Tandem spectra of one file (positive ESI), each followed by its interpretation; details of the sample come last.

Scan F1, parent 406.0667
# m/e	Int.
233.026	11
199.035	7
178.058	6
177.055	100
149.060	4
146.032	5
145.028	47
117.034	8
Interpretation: No formula scored well. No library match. Retention 2.7 min.

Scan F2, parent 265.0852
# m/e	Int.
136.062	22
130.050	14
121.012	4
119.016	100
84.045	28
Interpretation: Likely Glutamyl-S-methylcysteine, CSCC(NC(=O)CCC(N)C(=O)O)C(=O)O (C9H16N2O5S, [M+H]+). Likely class: Carboxylic acids and derivatives. Retention 0.3 min.
Structure candidates for C9H16N2O5S [M+H]+, most likely first: Glutamyl-S-methylcysteine, CSCC(NC(=O)CCC(N)C(=O)O)C(=O)O, p=71%; not listed, p=29%
Assigned peaks: m/z 130.050 C5H8NO3+ (piece *C(=O)CCC(N)C(=O)O); m/z 121.012 C3H5O5+; m/z 119.016 C4H7O2S+ (piece *C(CSC)C(=O)O); m/z 84.045 C4H6NO+

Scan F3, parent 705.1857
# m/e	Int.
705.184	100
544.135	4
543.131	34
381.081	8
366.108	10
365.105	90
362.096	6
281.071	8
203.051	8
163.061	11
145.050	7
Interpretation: Ion formula probably C27H38NaO20+. Retention 0.3 min.
Assigned peaks: m/z 705.184 precursor; m/z 543.131 C21H28NaO15+; m/z 381.081 C15H18NaO10+; m/z 365.105 C12H22NaO11+; m/z 163.061 C6H11O5+; m/z 145.050 C6H9O4+

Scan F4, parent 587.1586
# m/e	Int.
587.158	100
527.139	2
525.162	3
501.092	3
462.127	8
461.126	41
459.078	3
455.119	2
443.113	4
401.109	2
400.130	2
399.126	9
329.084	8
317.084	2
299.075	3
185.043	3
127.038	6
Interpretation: [M+Na]+ of C23H32O16; a weak lead is Cc1occc(=O)c1OC1OC(COC(=O)CC(C)(O)CC(=O)O)C(O)C(O)C1OC1OCC(O)(CO)C1O or something close to it. Likely class: Saccharolipids. Retention 3.1 min.
Structure candidates for C23H32O16 [M+Na]+, most likely first: Cc1occc(=O)c1OC1OC(COC(=O)CC(C)(O)CC(=O)O)C(O)C(O)C1OC1OCC(O)(CO)C1O, p=67%; not listed, p=33%
Assigned peaks: m/z 587.158 precursor; m/z 527.139 C21H28NaO14+ (loss of C2H4O2); m/z 461.126 C17H26NaO13+; m/z 459.078 C18H19O14+; m/z 455.119 C20H23O12+; m/z 401.109 C17H21O11+; m/z 399.126 C16H24NaO10+; m/z 329.084 C12H18NaO9+; m/z 317.084 C11H18NaO9+; m/z 299.075 C11H16NaO8+; m/z 185.043 C6H10NaO5+; m/z 127.038 C4H8NaO3+

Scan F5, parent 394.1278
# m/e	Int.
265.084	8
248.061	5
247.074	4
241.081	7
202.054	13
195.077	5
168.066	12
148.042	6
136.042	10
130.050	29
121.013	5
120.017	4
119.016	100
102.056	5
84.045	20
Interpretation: Likely CSCC(NC(=O)CCC(NC(=O)CCC(N)C(=O)O)C(=O)O)C(=O)O (C14H23N3O8S, [M+H]+). Retention 0.4 min.
Structure candidates for C14H23N3O8S [M+H]+, most likely first: CSCC(NC(=O)CCC(NC(=O)CCC(N)C(=O)O)C(=O)O)C(=O)O, p=76%; not listed, p=24%
Assigned peaks: m/z 202.054 C8H12NO3S+; m/z 195.077 C9H11N2O3+; m/z 168.066 C8H10NO3+; m/z 148.042 C5H10NO2S+; m/z 136.042 C4H10NO2S+ (piece *NC(CSC)C(=O)O); m/z 130.050 C5H8NO3+ (piece *C(=O)CCC(N)C(=O)O); m/z 121.013 C3H5O5+; m/z 119.016 C4H7O2S+ (piece *C(CSC)C(=O)O); m/z 84.045 C4H6NO+

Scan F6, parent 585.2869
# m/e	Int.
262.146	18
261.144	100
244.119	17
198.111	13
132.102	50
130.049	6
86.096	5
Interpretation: Small ions: 132.102 C6H14NO2+, 86.096 C5H12N+. No formula scored well. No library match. Retention 1.2 min.

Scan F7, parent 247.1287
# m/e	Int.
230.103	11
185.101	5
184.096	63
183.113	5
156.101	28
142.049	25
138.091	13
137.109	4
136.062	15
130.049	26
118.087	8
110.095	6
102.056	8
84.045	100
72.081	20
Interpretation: [M+H]+ of C10H18N2O5; best candidate, uncertain: gamma-glutamylvaline, CC(C)C(NC(=O)CCC(N)C(=O)O)C(=O)O. Likely class: Carboxylic acids and derivatives. Retention 0.6 min.
Structure candidates for C10H18N2O5 [M+H]+, most likely first: gamma-glutamylvaline, CC(C)C(NC(=O)CCC(N)C(=O)O)C(=O)O, p=55%; 2-amino-5-[[(1S)-1-carboxybutyl]amino]-5-oxopentanoic acid, CCCC(NC(=O)CCC(N)C(=O)O)C(=O)O, p=4%; H-glu-val-oh, CC(C)C(NC(=O)C(N)CCC(=O)O)C(=O)O, p=3%; not listed, p=38%
Assigned peaks: m/z 230.103 C10H16NO5+ (loss of NH3); m/z 184.096 C9H14NO3+ (loss of CH5NO2); m/z 183.113 C9H15N2O2+ (loss of CH2O2 + H2O); m/z 142.049 C6H8NO3+; m/z 138.091 C8H12NO+; m/z 136.062 C4H10NO4+; m/z 130.049 C5H8NO3+; m/z 118.087 C5H12NO2+; m/z 102.056 C4H8NO2+; m/z 84.045 C4H6NO+; m/z 72.081 C4H10N+

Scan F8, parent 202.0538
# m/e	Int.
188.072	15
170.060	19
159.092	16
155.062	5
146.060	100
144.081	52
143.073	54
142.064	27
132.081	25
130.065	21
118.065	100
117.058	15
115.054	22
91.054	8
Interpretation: Small ions: 91.054 C7H7+. No formula scored well. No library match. Retention 0.9 min.

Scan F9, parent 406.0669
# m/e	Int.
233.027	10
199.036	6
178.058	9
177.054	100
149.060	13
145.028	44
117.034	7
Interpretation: Ranked ion formulas (unconfirmed): C18H14F2N3O4S+ (100% of fragment height); C15H15F3N3O5S+ (100% of fragment height). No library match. Retention 1.5 min.

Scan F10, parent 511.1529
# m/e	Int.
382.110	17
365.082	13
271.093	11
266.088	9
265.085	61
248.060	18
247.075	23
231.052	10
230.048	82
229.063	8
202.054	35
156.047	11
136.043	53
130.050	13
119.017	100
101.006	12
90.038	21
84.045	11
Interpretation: Likely formula C18H30N4O9S2 ([M+H]+, ion C18H31N4O9S2+). Retention 1.0 min.
Structure candidates for C18H30N4O9S2 [M+H]+, most likely first: CSCC(NC(=O)CCC(NC(=O)C(CSC)NC(=O)CCC(N)C(=O)O)C(=O)O)C(=O)O (in silico), p=20%; not listed, p=80%
Assigned peaks: m/z 382.110 C13H24N3O6S2+; m/z 365.082 C16H17N2O6S+; m/z 271.093 C11H15N2O6+; m/z 248.060 C9H14NO5S+; m/z 230.048 C9H12NO4S+; m/z 202.054 C8H12NO3S+; m/z 156.047 C7H10NOS+; m/z 136.043 C4H10NO2S+; m/z 130.050 C5H8NO3+; m/z 119.017 C4H7O2S+; m/z 101.006 C4H5OS+; m/z 90.038 C3H8NS+; m/z 84.045 C4H6NO+

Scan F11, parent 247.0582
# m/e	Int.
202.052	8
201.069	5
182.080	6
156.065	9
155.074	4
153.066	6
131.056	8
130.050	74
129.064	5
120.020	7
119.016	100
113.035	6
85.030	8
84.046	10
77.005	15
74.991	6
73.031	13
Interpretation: Small ions: 153.066 C7H9N2O2+, 130.050 C5H8NO3+, 113.035 C4H5N2O2+. No formula scored well. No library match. Retention 0.4 min.

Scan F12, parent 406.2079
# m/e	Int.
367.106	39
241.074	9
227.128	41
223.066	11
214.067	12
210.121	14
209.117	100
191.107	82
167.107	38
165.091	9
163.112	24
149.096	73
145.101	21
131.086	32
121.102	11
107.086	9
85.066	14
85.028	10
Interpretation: [M+NH4]+ of C18H28O9; probably 12:4+3O fatty acyl hexoside, O=C(O)CC1CCC(=O)C1CC=CCCOC1OC(CO)C(O)C(O)C1O or a near isomer. Likely class: Fatty Acyls. Retention 3.2 min.
Structure candidates for C18H28O9 [M+NH4]+, most likely first: 12:4+3O fatty acyl hexoside, O=C(O)CC1CCC(=O)C1CC=CCCOC1OC(CO)C(O)C(O)C1O, p=11%; CC=CC(CC1C(=O)CCC1CC(=O)O)OC1OC(CO)C(O)C(O)C1O, p=6%; beta-Glucopyranosyl-11-hydroxyjasmonic acid, CC(C=CCC1C(=O)CCC1CC(=O)O)OC1OC(CO)C(O)C(O)C1O, p=4%; O=C(O)CC1CCC(=O)C1CC=CCCOC1C(CO)OC(O)C(O)C1O, p=3%; not listed, p=76%
Assigned peaks: m/z 227.128 C12H19O4+; m/z 209.117 C12H17O3+; m/z 191.107 C12H15O2+; m/z 167.107 C10H15O2+; m/z 165.091 C10H13O2+; m/z 163.112 C11H15O+; m/z 149.096 C10H13O+; m/z 145.101 C11H13+; m/z 131.086 C10H11+; m/z 121.102 C9H13+; m/z 107.086 C8H11+; m/z 85.028 C4H5O2+

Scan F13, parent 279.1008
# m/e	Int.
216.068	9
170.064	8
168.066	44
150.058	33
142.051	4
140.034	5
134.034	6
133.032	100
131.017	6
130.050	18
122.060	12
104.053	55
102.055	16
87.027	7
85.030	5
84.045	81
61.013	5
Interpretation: Likely gamma-Glutamylmethionine, CSCCC(NC(=O)CCC(N)C(=O)O)C(=O)O (C10H18N2O5S, [M+H]+). Likely class: Carboxylic acids and derivatives. Retention 0.5 min.
Structure candidates for C10H18N2O5S [M+H]+, most likely first: gamma-Glutamylmethionine, CSCCC(NC(=O)CCC(N)C(=O)O)C(=O)O, p=77%; not listed, p=23%
Assigned peaks: m/z 216.068 C9H14NO3S+ (loss of CH5NO2); m/z 170.064 C8H12NOS+; m/z 168.066 C8H10NO3+; m/z 150.058 C5H12NO2S+ (piece *NC(CCSC)C(=O)O); m/z 142.051 C6H8NO3+; m/z 140.034 C6H6NO3+; m/z 133.032 C5H9O2S+ (piece *C(CCSC)C(=O)O); m/z 131.017 C5H7O2S+; m/z 130.050 C5H8NO3+ (piece *C(=O)CCC(N)C(=O)O); m/z 122.060 C7H8NO+; m/z 104.053 C4H10NS+; m/z 102.055 C4H8NO2+ (piece *CCC(N)C(=O)O); m/z 87.027 C4H7S+; m/z 84.045 C4H6NO+

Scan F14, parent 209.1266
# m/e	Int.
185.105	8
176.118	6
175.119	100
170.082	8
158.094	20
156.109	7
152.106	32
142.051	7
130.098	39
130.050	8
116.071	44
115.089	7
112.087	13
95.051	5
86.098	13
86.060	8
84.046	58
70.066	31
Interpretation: Small ions: 130.098 C5H12N3O+, 116.071 C5H10NO2+, 86.060 C4H8NO+. No formula scored well. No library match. Retention 0.6 min.

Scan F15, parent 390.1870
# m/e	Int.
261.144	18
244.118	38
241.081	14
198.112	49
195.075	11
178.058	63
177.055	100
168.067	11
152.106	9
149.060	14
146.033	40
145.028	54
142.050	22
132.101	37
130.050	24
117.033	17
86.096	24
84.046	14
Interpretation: Ion formula probably C16H28N3O8+. Retention 1.8 min.
Structure candidates for C16H27N3O8 [M+H]+, most likely first: Glu-Glu-Leu, CC(C)CC(NC(=O)C(CCC(=O)O)NC(=O)C(N)CCC(=O)O)C(=O)O, p=14%; Glu-Glu-Ile, CCC(C)C(NC(=O)C(CCC(=O)O)NC(=O)C(N)CCC(=O)O)C(=O)O, p=10%; CC(C)CC(NC(=O)CCC(N)C(=O)O)C(=O)NC(CCC(=O)O)C(=O)O, p=6%; not listed, p=70%
Assigned peaks: m/z 244.118 C11H18NO5+; m/z 177.055 C10H9O3+; m/z 168.067 C8H10NO3+; m/z 149.060 C9H9O2+; m/z 145.028 C9H5O2+; m/z 142.050 C6H8NO3+; m/z 130.050 C5H8NO3+; m/z 117.033 C8H5O+; m/z 86.096 C5H12N+

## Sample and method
Source given for the study: food metagenome
Mass spectrometer: maXis
Run details: material: White_beans_dry_cooked_NS_as_to_fat_added_in_cooking; food description: white bean uncooked; method: C18 RP-UHPLC, positive mode LC-MS/MS, Bruker maXis Impact; extract: ethanol
Title: GFOP - Food - Plate22 grain complex
Accession: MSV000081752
